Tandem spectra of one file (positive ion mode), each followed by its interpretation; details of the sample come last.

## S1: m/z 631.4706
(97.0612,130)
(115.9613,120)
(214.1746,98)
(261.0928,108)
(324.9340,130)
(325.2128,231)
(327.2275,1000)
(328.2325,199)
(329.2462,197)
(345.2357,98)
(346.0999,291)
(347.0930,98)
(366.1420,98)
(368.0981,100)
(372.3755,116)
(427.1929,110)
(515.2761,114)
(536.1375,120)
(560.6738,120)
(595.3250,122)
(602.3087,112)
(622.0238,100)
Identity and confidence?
Ion formula probably C40H64NaO4+. This scan alone may not settle the call. Retention time: 10.6 min.

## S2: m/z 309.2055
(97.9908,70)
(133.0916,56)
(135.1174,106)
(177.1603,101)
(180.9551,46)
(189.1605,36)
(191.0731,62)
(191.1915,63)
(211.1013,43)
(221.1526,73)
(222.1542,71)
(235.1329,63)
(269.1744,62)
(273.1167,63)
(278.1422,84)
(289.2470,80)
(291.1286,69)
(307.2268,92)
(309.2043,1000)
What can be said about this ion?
Ion formula probably C16H30NaO4+. This scan alone may not settle the call. Retention time: 10.6 min.

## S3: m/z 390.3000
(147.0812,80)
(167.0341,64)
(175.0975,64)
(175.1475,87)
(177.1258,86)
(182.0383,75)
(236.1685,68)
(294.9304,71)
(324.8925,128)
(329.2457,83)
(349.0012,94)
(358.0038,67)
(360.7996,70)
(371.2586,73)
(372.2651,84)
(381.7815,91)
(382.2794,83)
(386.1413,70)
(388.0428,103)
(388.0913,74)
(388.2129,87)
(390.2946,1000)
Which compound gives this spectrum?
Ion formula probably C22H41NNaO3+. This ion alone may not settle the call. Retention time: 10.6 min.

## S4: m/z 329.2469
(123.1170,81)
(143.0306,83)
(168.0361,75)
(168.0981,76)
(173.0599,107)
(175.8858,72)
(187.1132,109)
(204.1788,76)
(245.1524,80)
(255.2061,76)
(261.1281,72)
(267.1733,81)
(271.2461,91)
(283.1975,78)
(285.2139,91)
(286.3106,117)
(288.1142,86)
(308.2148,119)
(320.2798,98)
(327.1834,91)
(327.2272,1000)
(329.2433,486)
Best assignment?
Tentative formulas, best first: C22H33O2+ (43% of fragment height). Retention time: 10.8 min.

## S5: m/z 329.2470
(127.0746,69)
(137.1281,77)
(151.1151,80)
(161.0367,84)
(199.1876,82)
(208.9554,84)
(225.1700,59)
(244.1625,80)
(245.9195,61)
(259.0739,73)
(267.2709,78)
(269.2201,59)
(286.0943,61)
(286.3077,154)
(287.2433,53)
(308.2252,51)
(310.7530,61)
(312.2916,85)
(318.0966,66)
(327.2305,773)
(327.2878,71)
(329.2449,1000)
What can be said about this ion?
Tentative formulas, best first: C17H33N2O4+ (35% of fragment height); C22H33O2+ (24% of fragment height). Retention time: 10.8 min.

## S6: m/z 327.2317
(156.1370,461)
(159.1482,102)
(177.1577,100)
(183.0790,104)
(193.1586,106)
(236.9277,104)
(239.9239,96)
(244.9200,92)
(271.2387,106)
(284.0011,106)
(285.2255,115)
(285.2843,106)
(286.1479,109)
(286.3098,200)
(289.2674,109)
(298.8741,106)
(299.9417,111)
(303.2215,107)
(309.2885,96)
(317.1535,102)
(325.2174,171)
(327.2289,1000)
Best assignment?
Ion formula probably C20H32NaO2+. This ion alone may not settle the call. Some main peaks are unassigned, so the spectrum may be mixed. Retention time: 11.1 min.

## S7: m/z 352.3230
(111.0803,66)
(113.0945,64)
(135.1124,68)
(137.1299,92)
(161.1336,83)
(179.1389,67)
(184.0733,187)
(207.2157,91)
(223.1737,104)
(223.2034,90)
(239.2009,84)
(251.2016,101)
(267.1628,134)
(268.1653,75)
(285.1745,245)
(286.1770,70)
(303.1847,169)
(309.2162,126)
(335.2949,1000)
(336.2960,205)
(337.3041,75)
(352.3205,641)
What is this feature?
Ion formula probably C22H42NO2+. Retention time: 11.2 min.

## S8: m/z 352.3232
(97.1003,142) (C7H13+)
(107.0863,85) (C8H11+)
(111.0802,117) (C7H11O+)
(153.1302,121)
(182.1697,93)
(184.0703,219)
(221.1894,85) (C15H25O+)
(226.1807,133) (C13H24NO2+)
(264.2607,104)
(267.1628,109)
(285.1683,147)
(296.1790,90)
(303.1843,173)
(309.2195,265)
(317.2835,101) (C22H37O+)
(318.2845,108)
(321.2097,87)
(331.3059,98)
(332.2190,137)
(335.2925,1000) (C22H39O2+)
(336.3013,154)
(352.3199,332) (C22H42NO2+ (precursor))
What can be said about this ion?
Ion formula probably C22H42NO2+. Retention time: 11.2 min.

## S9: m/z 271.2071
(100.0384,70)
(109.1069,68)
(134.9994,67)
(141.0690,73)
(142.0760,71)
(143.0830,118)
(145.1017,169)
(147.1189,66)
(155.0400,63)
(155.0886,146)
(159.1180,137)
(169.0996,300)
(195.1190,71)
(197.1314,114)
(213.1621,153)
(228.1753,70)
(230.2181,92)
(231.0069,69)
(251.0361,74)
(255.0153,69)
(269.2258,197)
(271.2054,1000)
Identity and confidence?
Ion formula probably C19H27O+. Retention time: 11.3 min.

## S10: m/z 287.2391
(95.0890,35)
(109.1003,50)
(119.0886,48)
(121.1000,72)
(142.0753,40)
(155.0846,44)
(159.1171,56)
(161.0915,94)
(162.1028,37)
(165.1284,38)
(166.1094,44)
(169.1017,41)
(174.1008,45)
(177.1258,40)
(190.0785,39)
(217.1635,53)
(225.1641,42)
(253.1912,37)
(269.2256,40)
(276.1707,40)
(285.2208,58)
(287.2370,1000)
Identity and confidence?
Ion formula probably C20H31O+. Retention time: 11.7 min.

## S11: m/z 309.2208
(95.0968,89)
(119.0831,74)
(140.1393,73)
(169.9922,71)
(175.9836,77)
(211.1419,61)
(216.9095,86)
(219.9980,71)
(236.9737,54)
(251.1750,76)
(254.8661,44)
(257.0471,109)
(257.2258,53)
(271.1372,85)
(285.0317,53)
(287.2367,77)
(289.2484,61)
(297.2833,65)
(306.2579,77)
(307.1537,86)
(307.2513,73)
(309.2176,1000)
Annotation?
Ion formula probably C20H30NaO+. This ion alone may not settle the call. Retention time: 11.8 min.

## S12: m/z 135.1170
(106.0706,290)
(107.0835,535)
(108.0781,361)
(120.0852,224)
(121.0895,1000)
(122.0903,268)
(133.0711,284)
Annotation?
Ion formula probably C10H15+. This scan alone may not settle the call. Retention time: 11.9 min.

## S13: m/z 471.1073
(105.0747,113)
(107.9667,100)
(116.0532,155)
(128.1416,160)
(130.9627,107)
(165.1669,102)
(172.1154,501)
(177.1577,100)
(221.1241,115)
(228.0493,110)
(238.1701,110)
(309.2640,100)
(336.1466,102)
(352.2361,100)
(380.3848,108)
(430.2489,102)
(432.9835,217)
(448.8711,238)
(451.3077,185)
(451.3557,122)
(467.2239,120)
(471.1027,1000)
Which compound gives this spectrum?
Low-mass fragments fit 128.1416 C8H18N+. Retention time: 12.0 min.

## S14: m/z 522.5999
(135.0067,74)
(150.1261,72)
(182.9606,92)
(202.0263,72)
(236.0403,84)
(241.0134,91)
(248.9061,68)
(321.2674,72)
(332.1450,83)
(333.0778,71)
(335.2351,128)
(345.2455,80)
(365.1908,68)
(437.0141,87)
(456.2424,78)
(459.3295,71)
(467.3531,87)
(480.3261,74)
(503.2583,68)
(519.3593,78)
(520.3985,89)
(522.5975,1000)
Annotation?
Ion formula probably C36H76N+. This scan alone may not settle the call. Retention time: 12.1 min.

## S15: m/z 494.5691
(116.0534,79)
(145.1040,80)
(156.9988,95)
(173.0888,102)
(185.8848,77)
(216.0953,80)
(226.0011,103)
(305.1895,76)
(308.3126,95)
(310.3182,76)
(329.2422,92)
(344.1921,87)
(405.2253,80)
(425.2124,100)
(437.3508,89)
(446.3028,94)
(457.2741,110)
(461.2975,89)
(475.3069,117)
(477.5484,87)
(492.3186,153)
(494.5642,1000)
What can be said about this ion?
Ion formula probably C34H72N+. This scan alone may not settle the call. Retention time: 12.1 min.

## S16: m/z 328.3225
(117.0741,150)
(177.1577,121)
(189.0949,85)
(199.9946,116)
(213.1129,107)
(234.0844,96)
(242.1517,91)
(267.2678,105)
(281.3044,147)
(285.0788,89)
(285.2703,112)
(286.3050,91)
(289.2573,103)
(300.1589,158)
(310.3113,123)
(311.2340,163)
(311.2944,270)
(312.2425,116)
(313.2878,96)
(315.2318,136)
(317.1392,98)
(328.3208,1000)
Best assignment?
The ion is C20H42NO2+. Retention time: 12.3 min.

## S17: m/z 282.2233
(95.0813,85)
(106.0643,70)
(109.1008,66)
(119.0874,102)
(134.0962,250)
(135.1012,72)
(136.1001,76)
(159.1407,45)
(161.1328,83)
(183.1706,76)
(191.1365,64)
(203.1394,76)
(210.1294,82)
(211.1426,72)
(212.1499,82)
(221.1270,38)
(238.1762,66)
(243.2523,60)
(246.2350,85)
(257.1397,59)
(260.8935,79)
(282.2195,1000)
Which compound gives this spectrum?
Ion formula probably C20H28N+. This scan alone may not settle the call. Retention time: 12.3 min.

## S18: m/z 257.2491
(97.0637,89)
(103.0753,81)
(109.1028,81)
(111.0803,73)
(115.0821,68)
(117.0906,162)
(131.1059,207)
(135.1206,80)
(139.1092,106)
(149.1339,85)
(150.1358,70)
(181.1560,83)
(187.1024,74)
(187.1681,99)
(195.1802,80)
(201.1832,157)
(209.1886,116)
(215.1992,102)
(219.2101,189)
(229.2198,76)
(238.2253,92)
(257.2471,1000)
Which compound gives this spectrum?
The ion is C16H33O2+. Retention time: 12.3 min.

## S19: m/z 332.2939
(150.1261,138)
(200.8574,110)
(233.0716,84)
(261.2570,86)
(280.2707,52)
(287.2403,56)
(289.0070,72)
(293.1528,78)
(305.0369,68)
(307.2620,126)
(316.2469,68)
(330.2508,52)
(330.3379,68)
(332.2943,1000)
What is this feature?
Ion formula probably C20H39NNaO+. This ion alone may not settle the call. Retention time: 12.4 min.

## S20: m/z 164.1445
(120.0793,48) (C8H10N+)
(124.0730,65)
(134.0990,140)
(135.1025,577)
(136.1095,74)
(137.1097,56)
(148.1140,190)
(149.0843,59)
(149.1194,85)
(150.1188,64)
(162.1248,46)
(164.1425,1000) (C11H18N+ (precursor))
Which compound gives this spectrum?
C11H18N+; most likely C11H17N as [M+H]+. No structure assigned. This scan alone may not settle the call. Retention time: 12.4 min.

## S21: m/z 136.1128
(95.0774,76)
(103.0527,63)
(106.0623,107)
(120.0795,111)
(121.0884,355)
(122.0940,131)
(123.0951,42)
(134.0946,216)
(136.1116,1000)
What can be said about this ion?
The ion is C9H14N+. This scan alone may not settle the call. Retention time: 12.4 min.

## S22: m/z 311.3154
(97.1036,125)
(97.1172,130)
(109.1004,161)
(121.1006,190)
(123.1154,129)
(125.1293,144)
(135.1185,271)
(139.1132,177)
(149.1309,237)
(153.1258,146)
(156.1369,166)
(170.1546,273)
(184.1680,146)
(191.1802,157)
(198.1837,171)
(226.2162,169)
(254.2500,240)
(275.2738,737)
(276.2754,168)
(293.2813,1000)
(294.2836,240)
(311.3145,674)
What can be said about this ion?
Tentatively the lipid FA 20:1 amide (C20H39NO, [M+H]+). What was isolated is the M+1 isotope of that ion. Retention time: 12.6 min.

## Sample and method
Species: Fusobacterium nucleatum
Mass spectrometer: maXis
Sample metadata: material: biofilm extract
Study: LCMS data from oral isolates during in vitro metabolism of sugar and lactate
Keywords: oral bacteria
